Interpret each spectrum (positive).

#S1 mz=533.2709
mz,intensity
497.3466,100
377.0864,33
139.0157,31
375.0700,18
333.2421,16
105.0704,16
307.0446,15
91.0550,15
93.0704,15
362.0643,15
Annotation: By mass alone: 105.0704 C8H9+, 93.0704 C7H9+, 91.0550 C7H7+. tR 9.5 min.

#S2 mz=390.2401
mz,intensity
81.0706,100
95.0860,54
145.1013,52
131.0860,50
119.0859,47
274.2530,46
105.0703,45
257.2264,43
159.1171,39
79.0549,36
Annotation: By mass alone: 159.1171 C12H15+, 145.1013 C11H13+, 131.0860 C10H11+, 119.0859 C9H11+, 105.0703 C8H9+, 95.0860 C7H11+, 81.0706 C6H9+, 79.0549 C6H7+. tR 9.4 min.

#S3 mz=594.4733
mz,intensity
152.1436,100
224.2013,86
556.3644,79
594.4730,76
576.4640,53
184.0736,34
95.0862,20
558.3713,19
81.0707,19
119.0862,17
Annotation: Mass differences fit H2O to 576.4640. By mass alone: 152.1436 C10H18N+, 119.0862 C9H11+, 95.0862 C7H11+, 81.0707 C6H9+. tR 9.7 min.

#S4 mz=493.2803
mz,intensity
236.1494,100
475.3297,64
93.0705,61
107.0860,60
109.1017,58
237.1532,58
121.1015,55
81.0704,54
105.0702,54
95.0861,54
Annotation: By mass alone: 121.1015 C9H13+, 109.1017 C8H13+, 107.0860 C8H11+, 105.0702 C8H9+, 95.0861 C7H11+, 93.0705 C7H9+, 81.0704 C6H9+. tR 9.7 min.

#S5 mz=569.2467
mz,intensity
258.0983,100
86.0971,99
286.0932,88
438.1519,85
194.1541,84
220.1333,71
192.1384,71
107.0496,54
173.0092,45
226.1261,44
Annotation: C26H41N4O6S2+; most likely C26H40N4O6S2 as [M+H]+. No structure assigned. tR 9.4 min.
Peaks:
286.0932 = C11H18N4OS2+•
226.1261 = C12H20NOS+
220.1333 = C13H18NO2+
194.1541 = C12H20NO+
192.1384 = C12H18NO+
107.0496 = C7H7O+
86.0971 = C5H12N+

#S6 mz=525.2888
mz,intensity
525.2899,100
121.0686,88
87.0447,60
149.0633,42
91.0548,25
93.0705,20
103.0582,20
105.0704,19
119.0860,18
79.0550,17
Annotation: Formula candidates: C28H45O7S+ (94% of fragment height). The first would be C28H44O7S as [M+H]+. Assuming C28H45O7S+: fragment formulas: 149.0633 C6H13O2S+, 121.0686 C5H13OS+, 119.0860 C9H11+, 105.0704 C8H9+, 103.0582 C5H11S+, 93.0705 C7H9+, 91.0548 C7H7+, 87.0447 C4H7O2+, 79.0550 C6H7+. tR 9.5 min.

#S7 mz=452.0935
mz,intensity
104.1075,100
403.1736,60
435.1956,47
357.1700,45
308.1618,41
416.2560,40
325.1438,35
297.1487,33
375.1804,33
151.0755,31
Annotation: By mass alone: 104.1075 C5H14NO+. Commonly read as 104.1075 (choline), though other structures fit. tR 9.4 min.

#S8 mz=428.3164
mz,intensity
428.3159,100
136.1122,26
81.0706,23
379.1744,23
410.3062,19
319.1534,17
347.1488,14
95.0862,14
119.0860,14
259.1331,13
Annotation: C27H42NO3+; most likely C27H41NO3 as [M+H]+. No structure assigned. tR 9.6 min.
Peaks:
428.3159 = precursor
410.3062 = C27H40NO2+ (loss of H2O)
259.1331 = C16H19O3+
136.1122 = C9H14N+
119.0860 = C9H11+
95.0862 = C7H11+
81.0706 = C6H9+

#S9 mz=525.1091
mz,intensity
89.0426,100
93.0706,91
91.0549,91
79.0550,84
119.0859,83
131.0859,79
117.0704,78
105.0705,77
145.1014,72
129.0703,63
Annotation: By mass alone: 145.1014 C11H13+, 131.0859 C10H11+, 129.0703 C10H9+, 119.0859 C9H11+, 117.0704 C9H9+, 105.0705 C8H9+, 93.0706 C7H9+, 91.0549 C7H7+, 79.0550 C6H7+. Commonly read as 91.0549 (benzyl or tropylium), though other structures fit. tR 9.6 min.

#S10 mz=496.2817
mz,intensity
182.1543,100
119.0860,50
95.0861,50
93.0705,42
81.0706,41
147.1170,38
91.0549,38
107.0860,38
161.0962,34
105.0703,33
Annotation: By mass alone: 147.1170 C11H15+, 119.0860 C9H11+, 107.0860 C8H11+, 105.0703 C8H9+, 95.0861 C7H11+, 93.0705 C7H9+, 91.0549 C7H7+, 81.0706 C6H9+. Commonly read as 91.0549 (benzyl or tropylium), though other structures fit. tR 9.5 min.

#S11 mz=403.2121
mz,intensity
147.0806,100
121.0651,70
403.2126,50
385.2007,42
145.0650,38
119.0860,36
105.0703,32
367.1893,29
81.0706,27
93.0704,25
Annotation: C23H31O6+; most likely C23H30O6 as [M+H]+. No structure assigned. tR 9.5 min.
Peaks:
403.2126 = precursor
147.0806 = C10H11O+
145.0650 = C10H9O+
121.0651 = C8H9O+
119.0860 = C9H11+
105.0703 = C8H9+
93.0704 = C7H9+
81.0706 = C6H9+

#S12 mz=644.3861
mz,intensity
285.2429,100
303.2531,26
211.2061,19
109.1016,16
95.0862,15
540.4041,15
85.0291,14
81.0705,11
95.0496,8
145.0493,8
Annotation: Best ion formula, uncertain: C29H58NO14+. tR 9.6 min.
Peaks:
285.2429 = C17H33O3+
211.2061 = C14H27O+
145.0493 = C6H9O4+
109.1016 = C8H13+
95.0862 = C7H11+
95.0496 = C6H7O+
85.0291 = C4H5O2+
81.0705 = C6H9+

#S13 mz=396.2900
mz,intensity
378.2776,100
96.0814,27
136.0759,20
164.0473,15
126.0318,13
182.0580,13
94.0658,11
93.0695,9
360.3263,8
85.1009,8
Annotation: Ion formula C26H38NO2+; adduct and structure open. This scan alone may not settle the call. tR 9.7 min.

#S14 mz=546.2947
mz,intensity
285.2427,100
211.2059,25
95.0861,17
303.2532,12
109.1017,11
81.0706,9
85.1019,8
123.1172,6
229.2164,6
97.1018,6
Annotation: A weak lead: SQMG 14:0, C23H44O11S, [M+NH4]+. tR 9.7 min.
Peaks:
285.2427 = C17H33O3+
229.2164 = C14H29O2+
211.2059 = C14H27O+
123.1172 = C9H15+
109.1017 = C8H13+
97.1018 = C7H13+
95.0861 = C7H11+
85.1019 = C6H13+
81.0706 = C6H9+

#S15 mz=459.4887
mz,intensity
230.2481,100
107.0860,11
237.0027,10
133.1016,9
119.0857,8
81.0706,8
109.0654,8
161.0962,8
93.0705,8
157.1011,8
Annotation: Best ion formula, uncertain: C28H63N2O2+. tR 9.4 min.
Peaks:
230.2481 = C14H32NO+
107.0860 = C8H11+
93.0705 = C7H9+
81.0706 = C6H9+

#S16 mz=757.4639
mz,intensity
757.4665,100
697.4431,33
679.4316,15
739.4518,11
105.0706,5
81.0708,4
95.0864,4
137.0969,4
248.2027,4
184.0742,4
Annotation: C42H65N2O10+; most likely C42H64N2O10 as [M+H]+. No structure assigned. This scan alone may not settle the call. tR 9.4 min.
Peaks:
757.4665 = precursor
697.4431 = C40H61N2O8+ (loss of C2H4O2)
679.4316 = C37H61NO10+•
248.2027 = C16H26NO+
184.0742 = C9H12O4+•
137.0969 = C9H13O+
105.0706 = C8H9+
95.0864 = C7H11+
81.0708 = C6H9+

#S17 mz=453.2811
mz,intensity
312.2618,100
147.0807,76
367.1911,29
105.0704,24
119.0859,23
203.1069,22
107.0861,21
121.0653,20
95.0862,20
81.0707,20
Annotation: Best ion formula, uncertain: C21H43NO7P+. The selected precursor is its M+1 isotope peak. tR 9.8 min.

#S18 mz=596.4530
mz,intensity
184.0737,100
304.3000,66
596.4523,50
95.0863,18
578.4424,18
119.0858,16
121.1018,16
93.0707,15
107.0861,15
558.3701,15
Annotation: By mass alone: 121.1018 C9H13+, 119.0858 C9H11+, 107.0861 C8H11+, 95.0863 C7H11+, 93.0707 C7H9+. tR 9.8 min.

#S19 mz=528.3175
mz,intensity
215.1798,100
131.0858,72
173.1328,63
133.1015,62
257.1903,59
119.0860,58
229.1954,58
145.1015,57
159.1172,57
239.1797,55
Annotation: Best ion formula, uncertain: C27H46NO9+. tR 9.8 min.
Peaks:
257.1903 = C18H25O+
239.1797 = C18H23+
229.1954 = C17H25+
215.1798 = C16H23+
173.1328 = C13H17+
159.1172 = C12H15+
145.1015 = C11H13+
133.1015 = C10H13+
131.0858 = C10H11+
119.0860 = C9H11+

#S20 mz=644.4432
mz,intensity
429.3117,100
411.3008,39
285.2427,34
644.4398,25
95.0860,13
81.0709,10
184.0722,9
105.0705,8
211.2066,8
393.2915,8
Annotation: By mass alone: 105.0705 C8H9+, 95.0860 C7H11+. tR 9.6 min.

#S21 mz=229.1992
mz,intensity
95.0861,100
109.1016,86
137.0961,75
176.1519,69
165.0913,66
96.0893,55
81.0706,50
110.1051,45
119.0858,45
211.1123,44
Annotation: Ion formula C13H26NO2+; adduct and structure open. The selected precursor is its M+1 isotope peak. tR 9.4 min.

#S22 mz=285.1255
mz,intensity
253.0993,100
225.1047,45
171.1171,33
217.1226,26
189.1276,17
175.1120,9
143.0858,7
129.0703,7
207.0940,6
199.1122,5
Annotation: Best ion formula, uncertain: C15H22ClO3+. tR 9.6 min.
Peaks:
253.0993 = C14H18ClO2+ (loss of CH4O)
225.1047 = C13H18ClO+ (loss of C2H4O2)
217.1226 = C14H17O2+ (loss of CH5ClO)
207.0940 = C13H16Cl+ (loss of C2H6O3)
199.1122 = C14H15O+ (loss of CH7ClO2)
189.1276 = C13H17O+ (loss of C2H5ClO2)
175.1120 = C12H15O+
171.1171 = C13H15+
143.0858 = C11H11+
129.0703 = C10H9+

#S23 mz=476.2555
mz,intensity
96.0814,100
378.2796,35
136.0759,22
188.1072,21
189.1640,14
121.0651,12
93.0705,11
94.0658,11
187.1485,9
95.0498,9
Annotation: Formula candidates: C26H39NO5P+ (96% of fragment height). Mass differences fit H3PO4 to 378.2796. By mass alone: 136.0759 C8H10NO+, 121.0651 C8H9O+, 96.0814 C6H10N+, 95.0498 C6H7O+, 94.0658 C6H8N+, 93.0705 C7H9+. Commonly read as 136.0759 (tyrosine immonium), though other structures fit. tR 9.5 min.

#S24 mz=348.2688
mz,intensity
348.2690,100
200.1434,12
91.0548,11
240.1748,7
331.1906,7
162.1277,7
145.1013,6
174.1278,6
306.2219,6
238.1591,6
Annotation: Best ion formula, uncertain: C25H34N+. tR 9.5 min.
Peaks:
348.2690 = precursor
240.1748 = C17H22N+
238.1591 = C17H20N+
200.1434 = C14H18N+
174.1278 = C12H16N+
162.1277 = C11H16N+
145.1013 = C11H13+
91.0548 = C7H7+

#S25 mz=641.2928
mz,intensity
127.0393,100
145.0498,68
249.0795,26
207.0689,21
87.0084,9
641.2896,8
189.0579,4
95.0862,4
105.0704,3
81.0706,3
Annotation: Formula candidates: C30H45N2O13+ (100% of fragment height). By mass alone: 127.0393 C6H7O3+, 87.0084 C3H3O3+. tR 9.7 min.

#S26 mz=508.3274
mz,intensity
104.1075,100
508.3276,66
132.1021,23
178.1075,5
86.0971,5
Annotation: [M+H]+ of C28H45NO7; probably CCC=CCC=CCC=CCC=CCC=CCC(=O)OCC(O)COC(OCC[N+](C)(C)C)C(=O)[O-] or a near isomer. tR 9.4 min.
Peaks:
508.3276 = precursor
178.1075 = C7H16NO4+
132.1021 = C6H14NO2+
104.1075 = C5H14NO+
86.0971 = C5H12N+
Possible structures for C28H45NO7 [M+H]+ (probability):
CCC=CCC=CCC=CCC=CCC=CCC(=O)OCC(O)COC(OCC[N+](C)(C)C)C(=O)[O-] 0.71
other 0.29

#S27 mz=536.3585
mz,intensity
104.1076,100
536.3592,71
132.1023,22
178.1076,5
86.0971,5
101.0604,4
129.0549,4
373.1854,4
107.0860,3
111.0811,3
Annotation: [M+H]+ of C30H49NO7; probably LDGCC 20:5, CCC=CCC=CCC=CCC=CCC=CCCCC(=O)OCC(O)COC(OCC[N+](C)(C)C)C(=O)[O-] or a near isomer. tR 9.8 min.
Peaks:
536.3592 = precursor
178.1076 = C7H16NO4+
132.1023 = C6H14NO2+
104.1076 = C5H14NO+
101.0604 = C5H9O2+
86.0971 = C5H12N+
Possible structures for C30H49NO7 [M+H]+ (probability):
LDGCC 20:5, CCC=CCC=CCC=CCC=CCC=CCCCC(=O)OCC(O)COC(OCC[N+](C)(C)C)C(=O)[O-] 0.23
other 0.77

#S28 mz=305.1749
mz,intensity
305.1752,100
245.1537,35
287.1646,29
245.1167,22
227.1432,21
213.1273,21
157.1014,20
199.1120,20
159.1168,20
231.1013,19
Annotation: Ion formula C18H25O4+; adduct and structure open. tR 9.4 min.
Peaks:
305.1752 = precursor
287.1646 = C18H23O3+ (loss of H2O)
227.1432 = C16H19O+ (loss of C2H6O3)
213.1273 = C15H17O+ (loss of C3H8O3)
199.1120 = C14H15O+
159.1168 = C12H15+
157.1014 = C12H13+

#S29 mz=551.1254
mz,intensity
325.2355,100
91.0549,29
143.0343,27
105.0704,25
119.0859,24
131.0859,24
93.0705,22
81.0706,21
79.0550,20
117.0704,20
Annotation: By mass alone: 143.0343 C6H7O4+, 131.0859 C10H11+, 119.0859 C9H11+, 117.0704 C9H9+, 105.0704 C8H9+, 93.0705 C7H9+, 91.0549 C7H7+, 81.0706 C6H9+, 79.0550 C6H7+. Commonly read as 91.0549 (benzyl or tropylium), though other structures fit. tR 9.7 min.

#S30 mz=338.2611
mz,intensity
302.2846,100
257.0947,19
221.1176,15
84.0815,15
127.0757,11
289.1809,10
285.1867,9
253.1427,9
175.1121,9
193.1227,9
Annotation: Mass differences fit HCl to 302.2846. By mass alone: 127.0757 C7H11O2+, 84.0815 C5H10N+. tR 9.7 min.

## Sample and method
Source given for the study: environmental samples
Instrument: Q Exactive
Study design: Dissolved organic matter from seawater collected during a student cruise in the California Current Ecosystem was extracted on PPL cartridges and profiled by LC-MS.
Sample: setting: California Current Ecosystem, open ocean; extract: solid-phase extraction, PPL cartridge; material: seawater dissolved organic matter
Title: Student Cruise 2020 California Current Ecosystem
Keywords: DOM, Ocean, CCE
